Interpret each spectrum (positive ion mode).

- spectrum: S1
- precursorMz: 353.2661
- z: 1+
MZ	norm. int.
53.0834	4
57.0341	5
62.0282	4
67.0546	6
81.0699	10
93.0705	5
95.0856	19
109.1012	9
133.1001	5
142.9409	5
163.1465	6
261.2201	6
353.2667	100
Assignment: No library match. No formula scored well. Fragments with one fitting formula: 109.1012 C8H13+, 95.0856 C7H11+, 81.0699 C6H9+, 67.0546 C5H7+, 57.0341 C3H5O+. tR 415 s.

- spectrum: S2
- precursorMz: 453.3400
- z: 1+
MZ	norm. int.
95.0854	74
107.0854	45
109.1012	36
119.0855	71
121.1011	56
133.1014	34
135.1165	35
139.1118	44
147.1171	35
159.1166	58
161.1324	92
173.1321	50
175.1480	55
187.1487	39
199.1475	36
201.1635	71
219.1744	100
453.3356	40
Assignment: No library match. Tentative formulas, best first: C23H49O8+ (score 0.42, explains 96%); C27H49O3S+ (score 0.38, explains 96%). Fragments with one fitting formula: 173.1321 C13H17+, 161.1324 C12H17+, 159.1166 C12H15+, 147.1171 C11H15+, 139.1118 C9H15O+, 135.1165 C10H15+, 133.1014 C10H13+, 121.1011 C9H13+, 119.0855 C9H11+, 109.1012 C8H13+, 107.0854 C8H11+, 95.0854 C7H11+. tR 423 s.

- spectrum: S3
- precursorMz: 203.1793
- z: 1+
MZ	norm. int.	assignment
69.0702	3	C5H9+
81.0700	11	C6H9+
93.0698	4	C7H9+
95.0854	33	C7H11+
105.0701	17	C8H9+ loss of C7H14
107.0854	13	C8H11+ loss of C7H12
109.1011	18	C8H13+ loss of C7H10
111.9684	47
112.9667	5
119.0859	29	C9H11+ loss of C6H12
121.1013	11	C9H13+ loss of C6H10
129.9789	16
130.9774	3
133.1012	32	C10H13+ loss of C5H10
147.1167	34	C11H15+ loss of C4H8
161.1329	24	C12H17+ loss of C3H6
175.1481	12	C13H19+ loss of C2H4
203.1796	100	precursor
Assignment: Ion formula C15H23+; adduct and structure open. tR 428 s.

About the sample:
Sample origin: Mus musculus
Mass spectrometer: Q Exactive
This injection: material: feces; time: day -1; method: C18 reverse phase, positive mode, Q Exactive; strain: C57BL/6N; setting: normal light:dark cycle; treatment: vehicle (borate-buffered saline); social defeat: SD; latitude and longitude as deposited: 40.10 N, 107.25 W
Data set: ONR Primary - Stool
Accession: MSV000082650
